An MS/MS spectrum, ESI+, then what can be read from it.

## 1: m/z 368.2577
57.071 <7>[C4H9+] 80.948 <12> 81.071 <2> 82.946 <4> 90.977 <6> 91.055 <22>[C7H7+] 95.086 <2> 98.104 <2> 107.967 <3> 108.081 <23>[C7H10N+] 149.060 <2> 164.920 <2> 164.931 <10> 178.087 <3> 197.060 <3> 197.097 <4> 250.916 <5> 256.133 <100>[C16H18NO2+] 257.137 <14> 266.896 <4> 278.887 <2> 288.860 <4> 296.897 <2> 300.853 <6> 312.196 <18>[C20H26NO2+ (C4H8 lost)] 313.199 <3> 318.861 <5> 324.326 <3> 327.078 <28> 328.863 <9> 340.841 <12> 350.829 <3>
Which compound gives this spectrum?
Likely formula C24H33NO2 ([M+H]+, ion C24H34NO2+). RT 2.0 min.

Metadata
Species: Mus musculus
Mass spectrometer: Q Exactive Plus
Run details: material: cells; treatment: untreated control; strain: Neuro-2a; dose: 0
Dataset: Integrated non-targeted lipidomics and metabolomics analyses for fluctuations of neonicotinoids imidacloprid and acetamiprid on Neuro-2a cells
